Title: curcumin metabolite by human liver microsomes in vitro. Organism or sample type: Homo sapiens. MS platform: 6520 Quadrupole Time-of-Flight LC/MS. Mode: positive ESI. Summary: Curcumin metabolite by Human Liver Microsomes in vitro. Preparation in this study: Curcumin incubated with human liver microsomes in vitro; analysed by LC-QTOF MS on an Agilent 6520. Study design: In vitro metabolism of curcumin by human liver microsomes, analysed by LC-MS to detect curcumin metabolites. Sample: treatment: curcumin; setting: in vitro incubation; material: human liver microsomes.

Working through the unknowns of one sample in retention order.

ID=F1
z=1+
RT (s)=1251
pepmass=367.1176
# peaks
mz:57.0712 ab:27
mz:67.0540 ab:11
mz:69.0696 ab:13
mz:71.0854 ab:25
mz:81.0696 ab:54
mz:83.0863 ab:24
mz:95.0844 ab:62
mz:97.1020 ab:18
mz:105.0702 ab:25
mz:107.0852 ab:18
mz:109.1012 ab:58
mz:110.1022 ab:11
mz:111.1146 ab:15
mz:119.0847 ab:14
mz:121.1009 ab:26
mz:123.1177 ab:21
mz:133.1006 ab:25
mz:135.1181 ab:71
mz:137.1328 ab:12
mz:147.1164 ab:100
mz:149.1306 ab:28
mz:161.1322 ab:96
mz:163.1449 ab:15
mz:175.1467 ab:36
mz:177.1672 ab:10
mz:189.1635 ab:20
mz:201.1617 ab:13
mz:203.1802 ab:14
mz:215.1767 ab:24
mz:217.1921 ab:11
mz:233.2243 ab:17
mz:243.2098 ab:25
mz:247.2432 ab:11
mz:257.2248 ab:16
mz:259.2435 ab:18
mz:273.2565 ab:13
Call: By mass alone: 161.1322 C12H17+, 147.1164 C11H15+, 137.1328 C10H17+, 133.1006 C10H13+, 121.1009 C9H13+, 119.0847 C9H11+, 109.1012 C8H13+, 107.0852 C8H11+, 105.0702 C8H9+, 95.0844 C7H11+, 83.0863 C6H11+, 81.0696 C6H9+, 71.0854 C5H11+, 69.0696 C5H9+, 67.0540 C5H7+. No formula scored well. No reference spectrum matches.

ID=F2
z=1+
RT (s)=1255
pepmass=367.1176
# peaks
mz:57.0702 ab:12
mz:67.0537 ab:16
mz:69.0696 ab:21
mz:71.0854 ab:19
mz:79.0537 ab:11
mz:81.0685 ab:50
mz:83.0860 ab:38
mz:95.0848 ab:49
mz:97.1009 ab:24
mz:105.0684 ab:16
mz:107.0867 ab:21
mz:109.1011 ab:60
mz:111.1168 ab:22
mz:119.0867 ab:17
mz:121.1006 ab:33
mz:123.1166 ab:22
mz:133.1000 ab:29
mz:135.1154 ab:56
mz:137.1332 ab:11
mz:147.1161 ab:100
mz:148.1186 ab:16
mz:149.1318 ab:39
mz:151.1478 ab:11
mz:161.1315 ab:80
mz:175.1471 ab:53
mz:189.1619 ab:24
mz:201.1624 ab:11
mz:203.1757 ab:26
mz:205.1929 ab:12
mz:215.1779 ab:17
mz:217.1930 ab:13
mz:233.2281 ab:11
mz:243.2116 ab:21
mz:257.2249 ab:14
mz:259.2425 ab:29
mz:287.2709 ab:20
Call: Formula candidates: C21H19O6+ 0.51. Top candidate: [M+H]+ of C21H18O6. Assuming C21H19O6+: fragments: 133.1000 C10H13+, 121.1006 C9H13+, 95.0848 C7H11+, 83.0860 C6H11+, 79.0537 C6H7+, 71.0854 C5H11+, 69.0696 C5H9+, 67.0537 C5H7+, 57.0702 C4H9+. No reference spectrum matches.

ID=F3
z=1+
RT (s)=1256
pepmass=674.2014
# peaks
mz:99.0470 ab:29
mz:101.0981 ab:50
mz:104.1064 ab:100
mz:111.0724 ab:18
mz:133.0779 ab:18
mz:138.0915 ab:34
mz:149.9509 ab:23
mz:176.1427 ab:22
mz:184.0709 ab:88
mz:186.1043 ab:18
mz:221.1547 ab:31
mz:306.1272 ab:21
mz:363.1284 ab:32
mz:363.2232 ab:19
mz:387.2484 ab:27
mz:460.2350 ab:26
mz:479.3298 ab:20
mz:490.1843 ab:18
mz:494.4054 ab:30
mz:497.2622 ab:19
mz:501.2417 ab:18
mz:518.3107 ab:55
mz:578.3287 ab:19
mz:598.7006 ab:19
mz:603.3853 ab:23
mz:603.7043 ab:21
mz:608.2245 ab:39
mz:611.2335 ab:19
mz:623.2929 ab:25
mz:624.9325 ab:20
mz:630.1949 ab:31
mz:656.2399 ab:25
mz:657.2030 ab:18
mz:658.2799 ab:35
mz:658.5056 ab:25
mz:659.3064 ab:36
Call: By mass alone: 138.0915 C8H12NO+, 104.1064 C5H14NO+. No formula scored well. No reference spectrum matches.

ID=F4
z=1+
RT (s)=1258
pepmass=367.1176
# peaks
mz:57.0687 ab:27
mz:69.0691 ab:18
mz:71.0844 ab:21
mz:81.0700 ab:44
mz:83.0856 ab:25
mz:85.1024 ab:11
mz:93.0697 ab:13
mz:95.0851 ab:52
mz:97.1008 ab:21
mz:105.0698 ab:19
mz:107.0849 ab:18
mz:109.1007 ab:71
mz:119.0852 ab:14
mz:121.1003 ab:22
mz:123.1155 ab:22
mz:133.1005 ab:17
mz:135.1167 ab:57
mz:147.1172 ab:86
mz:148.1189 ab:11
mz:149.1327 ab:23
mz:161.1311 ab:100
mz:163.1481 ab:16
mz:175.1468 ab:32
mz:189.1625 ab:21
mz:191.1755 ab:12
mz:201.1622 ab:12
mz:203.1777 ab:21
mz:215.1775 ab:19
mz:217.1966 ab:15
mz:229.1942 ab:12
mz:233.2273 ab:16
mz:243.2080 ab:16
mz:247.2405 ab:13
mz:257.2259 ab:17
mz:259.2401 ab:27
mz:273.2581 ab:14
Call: Formula candidates: C21H19O6+ 0.71; C14H24O9P+ 0.08. Assuming C21H19O6+: main product ions: 133.1005 C10H13+, 121.1003 C9H13+, 119.0852 C9H11+, 107.0849 C8H11+, 105.0698 C8H9+, 95.0851 C7H11+, 93.0697 C7H9+, 83.0856 C6H11+, 81.0700 C6H9+, 71.0844 C5H11+, 69.0691 C5H9+. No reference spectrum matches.

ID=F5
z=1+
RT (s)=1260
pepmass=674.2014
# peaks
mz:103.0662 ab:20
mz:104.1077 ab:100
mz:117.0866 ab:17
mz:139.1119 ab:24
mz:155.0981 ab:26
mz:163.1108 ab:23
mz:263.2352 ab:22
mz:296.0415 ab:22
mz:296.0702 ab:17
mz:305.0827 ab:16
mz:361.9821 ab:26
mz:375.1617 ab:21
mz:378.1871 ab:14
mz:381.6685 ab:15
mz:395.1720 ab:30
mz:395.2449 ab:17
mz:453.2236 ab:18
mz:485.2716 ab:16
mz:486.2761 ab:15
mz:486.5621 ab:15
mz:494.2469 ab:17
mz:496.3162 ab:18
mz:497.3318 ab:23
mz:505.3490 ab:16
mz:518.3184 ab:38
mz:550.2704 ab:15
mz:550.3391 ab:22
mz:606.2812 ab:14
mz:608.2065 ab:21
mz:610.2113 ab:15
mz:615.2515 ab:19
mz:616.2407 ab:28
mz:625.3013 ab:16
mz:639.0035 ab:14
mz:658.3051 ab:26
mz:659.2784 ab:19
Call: By mass alone: 139.1119 C9H15O+, 104.1077 C5H14NO+. No formula scored well. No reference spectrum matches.

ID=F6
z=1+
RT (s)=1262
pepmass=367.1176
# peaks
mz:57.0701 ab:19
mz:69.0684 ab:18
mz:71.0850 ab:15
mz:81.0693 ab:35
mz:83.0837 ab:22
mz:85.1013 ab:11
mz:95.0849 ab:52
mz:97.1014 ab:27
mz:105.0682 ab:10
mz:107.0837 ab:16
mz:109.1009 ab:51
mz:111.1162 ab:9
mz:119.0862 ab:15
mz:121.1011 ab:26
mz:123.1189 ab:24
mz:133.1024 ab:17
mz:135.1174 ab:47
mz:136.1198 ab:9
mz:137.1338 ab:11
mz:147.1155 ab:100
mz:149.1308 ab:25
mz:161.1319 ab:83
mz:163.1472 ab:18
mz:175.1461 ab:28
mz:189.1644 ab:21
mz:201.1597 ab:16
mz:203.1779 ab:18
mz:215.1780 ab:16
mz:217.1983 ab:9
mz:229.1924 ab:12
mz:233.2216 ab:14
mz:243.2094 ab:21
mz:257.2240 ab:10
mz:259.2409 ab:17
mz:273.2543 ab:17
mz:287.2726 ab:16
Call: Formula candidates: C21H19O6+ 0.50. Top candidate: [M+H]+ of C21H18O6. Assuming C21H19O6+: assigned ions: 121.1011 C9H13+, 95.0849 C7H11+, 81.0693 C6H9+, 71.0850 C5H11+, 57.0701 C4H9+. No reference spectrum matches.

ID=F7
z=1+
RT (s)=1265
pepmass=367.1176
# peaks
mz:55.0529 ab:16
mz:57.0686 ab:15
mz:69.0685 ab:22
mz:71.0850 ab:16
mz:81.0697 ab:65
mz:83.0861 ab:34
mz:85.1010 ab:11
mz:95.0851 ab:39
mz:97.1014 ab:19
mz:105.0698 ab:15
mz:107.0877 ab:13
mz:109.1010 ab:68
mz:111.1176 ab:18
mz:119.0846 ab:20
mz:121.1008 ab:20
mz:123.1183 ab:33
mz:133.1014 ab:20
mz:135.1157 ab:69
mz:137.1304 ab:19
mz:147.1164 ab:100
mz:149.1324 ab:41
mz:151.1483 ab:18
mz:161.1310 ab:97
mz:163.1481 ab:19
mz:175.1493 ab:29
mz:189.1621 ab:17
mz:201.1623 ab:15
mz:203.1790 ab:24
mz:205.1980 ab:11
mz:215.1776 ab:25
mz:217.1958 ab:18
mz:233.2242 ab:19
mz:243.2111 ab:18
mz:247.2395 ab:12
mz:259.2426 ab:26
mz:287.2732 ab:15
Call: By mass alone: 163.1481 C12H19+, 151.1483 C11H19+, 149.1324 C11H17+, 147.1164 C11H15+, 135.1157 C10H15+, 133.1014 C10H13+, 121.1008 C9H13+, 119.0846 C9H11+, 109.1010 C8H13+, 105.0698 C8H9+, 97.1014 C7H13+, 95.0851 C7H11+, 85.1010 C6H13+, 83.0861 C6H11+, 81.0697 C6H9+, 71.0850 C5H11+. No formula scored well. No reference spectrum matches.

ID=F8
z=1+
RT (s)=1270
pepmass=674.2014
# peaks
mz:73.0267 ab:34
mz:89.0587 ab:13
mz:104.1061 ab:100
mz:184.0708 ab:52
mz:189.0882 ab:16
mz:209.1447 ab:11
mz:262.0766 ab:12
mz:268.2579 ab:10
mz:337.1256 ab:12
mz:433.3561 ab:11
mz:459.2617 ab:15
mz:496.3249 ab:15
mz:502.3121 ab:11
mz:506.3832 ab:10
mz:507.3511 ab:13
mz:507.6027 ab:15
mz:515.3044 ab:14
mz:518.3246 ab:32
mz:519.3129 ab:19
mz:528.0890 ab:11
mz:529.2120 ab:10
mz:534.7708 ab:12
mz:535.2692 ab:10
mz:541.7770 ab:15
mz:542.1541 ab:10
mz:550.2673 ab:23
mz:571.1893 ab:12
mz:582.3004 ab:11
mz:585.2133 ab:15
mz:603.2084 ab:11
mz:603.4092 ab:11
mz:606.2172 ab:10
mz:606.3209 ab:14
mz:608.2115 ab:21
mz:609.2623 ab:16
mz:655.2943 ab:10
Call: By mass alone: 104.1061 C5H14NO+, 89.0587 C4H9O2+. No formula scored well. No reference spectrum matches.

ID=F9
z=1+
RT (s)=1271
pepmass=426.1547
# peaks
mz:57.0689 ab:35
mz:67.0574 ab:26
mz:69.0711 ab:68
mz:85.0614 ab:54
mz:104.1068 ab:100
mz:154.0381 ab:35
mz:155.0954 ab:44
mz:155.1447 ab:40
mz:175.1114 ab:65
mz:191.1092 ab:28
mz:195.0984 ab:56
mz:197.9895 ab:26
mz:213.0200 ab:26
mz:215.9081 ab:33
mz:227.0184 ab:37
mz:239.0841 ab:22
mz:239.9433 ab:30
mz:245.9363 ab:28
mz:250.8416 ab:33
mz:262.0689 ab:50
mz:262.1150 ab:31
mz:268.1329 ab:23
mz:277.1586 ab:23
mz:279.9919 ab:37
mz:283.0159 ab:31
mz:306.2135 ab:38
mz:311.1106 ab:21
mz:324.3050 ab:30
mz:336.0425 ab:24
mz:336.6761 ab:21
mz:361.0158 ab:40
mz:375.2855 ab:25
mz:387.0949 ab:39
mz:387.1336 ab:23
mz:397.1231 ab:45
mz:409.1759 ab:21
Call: Best ion formula, uncertain: C23H24NO7+. Some main peaks are unassigned, so the spectrum may be mixed.

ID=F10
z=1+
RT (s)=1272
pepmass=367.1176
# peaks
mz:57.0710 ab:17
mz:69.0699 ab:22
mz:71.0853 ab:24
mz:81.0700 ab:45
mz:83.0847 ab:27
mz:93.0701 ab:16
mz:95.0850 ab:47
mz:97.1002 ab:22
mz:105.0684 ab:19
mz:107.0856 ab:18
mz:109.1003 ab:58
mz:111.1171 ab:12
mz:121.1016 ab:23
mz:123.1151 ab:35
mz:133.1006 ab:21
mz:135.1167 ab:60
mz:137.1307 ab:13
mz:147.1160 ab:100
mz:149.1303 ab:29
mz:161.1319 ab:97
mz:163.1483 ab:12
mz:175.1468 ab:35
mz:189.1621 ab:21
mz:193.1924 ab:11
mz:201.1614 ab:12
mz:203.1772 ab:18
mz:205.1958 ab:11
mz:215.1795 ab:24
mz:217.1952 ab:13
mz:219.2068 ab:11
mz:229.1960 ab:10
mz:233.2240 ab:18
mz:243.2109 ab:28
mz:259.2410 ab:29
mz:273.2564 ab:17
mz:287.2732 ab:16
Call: By mass alone: 163.1483 C12H19+, 161.1319 C12H17+, 147.1160 C11H15+, 135.1167 C10H15+, 133.1006 C10H13+, 121.1016 C9H13+, 111.1171 C8H15+, 109.1003 C8H13+, 107.0856 C8H11+, 97.1002 C7H13+, 95.0850 C7H11+, 93.0701 C7H9+, 83.0847 C6H11+, 81.0700 C6H9+, 71.0853 C5H11+, 69.0699 C5H9+. Formula candidates: C22H23OS2+ 0.13. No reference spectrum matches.

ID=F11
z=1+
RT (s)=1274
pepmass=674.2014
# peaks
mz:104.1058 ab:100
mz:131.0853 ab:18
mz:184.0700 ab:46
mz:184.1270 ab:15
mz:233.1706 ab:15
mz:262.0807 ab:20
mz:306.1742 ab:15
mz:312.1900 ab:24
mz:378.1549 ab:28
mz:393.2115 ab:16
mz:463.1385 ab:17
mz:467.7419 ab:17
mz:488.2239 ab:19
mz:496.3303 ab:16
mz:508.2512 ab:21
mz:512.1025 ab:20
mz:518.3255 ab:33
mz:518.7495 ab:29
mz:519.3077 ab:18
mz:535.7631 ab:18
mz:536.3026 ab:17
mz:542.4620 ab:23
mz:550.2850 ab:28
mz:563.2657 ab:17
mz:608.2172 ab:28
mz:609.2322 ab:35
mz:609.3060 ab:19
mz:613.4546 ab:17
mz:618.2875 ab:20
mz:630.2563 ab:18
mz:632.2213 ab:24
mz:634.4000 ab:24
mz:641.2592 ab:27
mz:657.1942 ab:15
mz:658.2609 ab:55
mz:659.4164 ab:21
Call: By mass alone: 131.0853 C10H11+, 104.1058 C5H14NO+. No formula scored well. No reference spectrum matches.

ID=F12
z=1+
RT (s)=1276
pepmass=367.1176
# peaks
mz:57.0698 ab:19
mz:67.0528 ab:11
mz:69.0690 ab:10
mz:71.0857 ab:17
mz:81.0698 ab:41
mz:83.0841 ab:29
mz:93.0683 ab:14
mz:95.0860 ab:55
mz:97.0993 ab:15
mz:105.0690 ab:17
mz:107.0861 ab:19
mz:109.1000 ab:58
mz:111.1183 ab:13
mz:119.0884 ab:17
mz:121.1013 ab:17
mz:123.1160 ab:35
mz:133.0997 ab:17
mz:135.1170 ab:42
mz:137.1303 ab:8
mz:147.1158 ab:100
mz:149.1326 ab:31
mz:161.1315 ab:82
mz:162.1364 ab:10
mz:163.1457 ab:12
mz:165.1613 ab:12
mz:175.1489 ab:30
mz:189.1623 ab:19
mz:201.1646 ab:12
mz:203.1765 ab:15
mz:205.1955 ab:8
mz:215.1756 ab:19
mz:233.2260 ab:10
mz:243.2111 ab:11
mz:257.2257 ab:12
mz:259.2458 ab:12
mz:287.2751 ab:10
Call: By mass alone: 161.1315 C12H17+, 149.1326 C11H17+, 147.1158 C11H15+, 135.1170 C10H15+, 123.1160 C9H15+, 121.1013 C9H13+, 109.1000 C8H13+, 107.0861 C8H11+, 105.0690 C8H9+, 95.0860 C7H11+, 81.0698 C6H9+, 71.0857 C5H11+, 69.0690 C5H9+, 57.0698 C4H9+. Formula candidates: C13H23N2O8S+ 0.09. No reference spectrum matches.

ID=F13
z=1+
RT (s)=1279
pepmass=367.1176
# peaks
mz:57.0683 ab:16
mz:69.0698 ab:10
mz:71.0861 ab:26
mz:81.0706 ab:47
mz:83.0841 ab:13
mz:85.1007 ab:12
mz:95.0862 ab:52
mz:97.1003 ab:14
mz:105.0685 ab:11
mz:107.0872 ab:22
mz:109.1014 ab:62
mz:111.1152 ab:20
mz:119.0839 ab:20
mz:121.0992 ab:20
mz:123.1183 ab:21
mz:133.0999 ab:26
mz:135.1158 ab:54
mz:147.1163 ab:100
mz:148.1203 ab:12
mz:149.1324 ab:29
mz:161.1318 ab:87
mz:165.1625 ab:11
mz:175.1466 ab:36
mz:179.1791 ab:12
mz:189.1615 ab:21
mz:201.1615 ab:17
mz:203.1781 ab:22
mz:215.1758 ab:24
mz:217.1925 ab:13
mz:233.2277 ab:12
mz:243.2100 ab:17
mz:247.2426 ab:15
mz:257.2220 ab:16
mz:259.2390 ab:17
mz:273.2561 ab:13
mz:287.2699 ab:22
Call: By mass alone: 161.1318 C12H17+, 149.1324 C11H17+, 147.1163 C11H15+, 135.1158 C10H15+, 109.1014 C8H13+, 97.1003 C7H13+, 95.0862 C7H11+, 85.1007 C6H13+, 81.0706 C6H9+, 71.0861 C5H11+, 69.0698 C5H9+. No formula scored well. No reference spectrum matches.

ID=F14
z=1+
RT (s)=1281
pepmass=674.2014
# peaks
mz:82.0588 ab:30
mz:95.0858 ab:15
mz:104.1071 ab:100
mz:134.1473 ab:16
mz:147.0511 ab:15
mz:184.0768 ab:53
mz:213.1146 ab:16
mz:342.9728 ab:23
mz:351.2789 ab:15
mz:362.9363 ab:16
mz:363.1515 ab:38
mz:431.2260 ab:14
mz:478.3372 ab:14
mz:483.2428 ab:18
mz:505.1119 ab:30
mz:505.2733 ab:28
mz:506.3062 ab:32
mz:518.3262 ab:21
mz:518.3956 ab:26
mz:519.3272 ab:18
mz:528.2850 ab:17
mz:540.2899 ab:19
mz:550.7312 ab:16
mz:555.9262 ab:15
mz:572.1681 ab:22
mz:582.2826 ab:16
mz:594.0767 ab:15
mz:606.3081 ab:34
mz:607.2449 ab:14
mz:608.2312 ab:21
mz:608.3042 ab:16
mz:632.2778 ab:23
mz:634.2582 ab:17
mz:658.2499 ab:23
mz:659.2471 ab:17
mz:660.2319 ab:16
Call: By mass alone: 104.1071 C5H14NO+, 95.0858 C7H11+. No formula scored well. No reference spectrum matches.

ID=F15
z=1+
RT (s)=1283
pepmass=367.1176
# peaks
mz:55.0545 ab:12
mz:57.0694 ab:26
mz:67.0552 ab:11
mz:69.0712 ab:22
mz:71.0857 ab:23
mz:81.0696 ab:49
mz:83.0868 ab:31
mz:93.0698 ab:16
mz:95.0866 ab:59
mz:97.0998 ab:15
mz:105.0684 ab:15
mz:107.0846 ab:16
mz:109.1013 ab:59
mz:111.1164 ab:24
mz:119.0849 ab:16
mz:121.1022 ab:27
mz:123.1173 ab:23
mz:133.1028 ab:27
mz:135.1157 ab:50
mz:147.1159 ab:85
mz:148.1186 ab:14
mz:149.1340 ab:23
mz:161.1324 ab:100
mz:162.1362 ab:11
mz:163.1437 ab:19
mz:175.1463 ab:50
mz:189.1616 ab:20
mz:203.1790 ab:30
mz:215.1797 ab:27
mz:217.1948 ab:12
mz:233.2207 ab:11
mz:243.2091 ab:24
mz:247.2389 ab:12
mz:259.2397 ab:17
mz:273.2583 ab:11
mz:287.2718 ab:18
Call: By mass alone: 161.1324 C12H17+, 147.1159 C11H15+, 135.1157 C10H15+, 123.1173 C9H15+, 119.0849 C9H11+, 111.1164 C8H15+, 109.1013 C8H13+, 107.0846 C8H11+, 93.0698 C7H9+, 81.0696 C6H9+, 71.0857 C5H11+, 57.0694 C4H9+, 55.0545 C4H7+. No formula scored well. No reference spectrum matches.

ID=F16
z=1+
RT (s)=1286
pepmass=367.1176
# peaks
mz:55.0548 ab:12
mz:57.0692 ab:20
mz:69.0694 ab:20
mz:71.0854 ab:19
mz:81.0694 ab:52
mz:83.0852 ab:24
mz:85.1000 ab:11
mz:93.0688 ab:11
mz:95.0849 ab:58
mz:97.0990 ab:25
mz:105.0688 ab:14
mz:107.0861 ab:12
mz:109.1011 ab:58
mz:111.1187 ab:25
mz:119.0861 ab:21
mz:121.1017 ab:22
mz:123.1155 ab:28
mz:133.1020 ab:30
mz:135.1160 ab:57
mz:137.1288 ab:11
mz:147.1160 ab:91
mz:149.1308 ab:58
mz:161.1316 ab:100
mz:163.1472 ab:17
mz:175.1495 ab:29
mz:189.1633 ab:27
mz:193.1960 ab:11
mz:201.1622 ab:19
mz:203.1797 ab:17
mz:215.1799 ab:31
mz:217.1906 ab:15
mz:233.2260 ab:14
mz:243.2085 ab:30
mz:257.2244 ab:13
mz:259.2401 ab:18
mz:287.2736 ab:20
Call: By mass alone: 163.1472 C12H19+, 161.1316 C12H17+, 147.1160 C11H15+, 135.1160 C10H15+, 121.1017 C9H13+, 119.0861 C9H11+, 109.1011 C8H13+, 107.0861 C8H11+, 105.0688 C8H9+, 95.0849 C7H11+, 93.0688 C7H9+, 85.1000 C6H13+, 83.0852 C6H11+, 81.0694 C6H9+, 71.0854 C5H11+, 69.0694 C5H9+, 57.0692 C4H9+, 55.0548 C4H7+. No formula scored well. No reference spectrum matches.
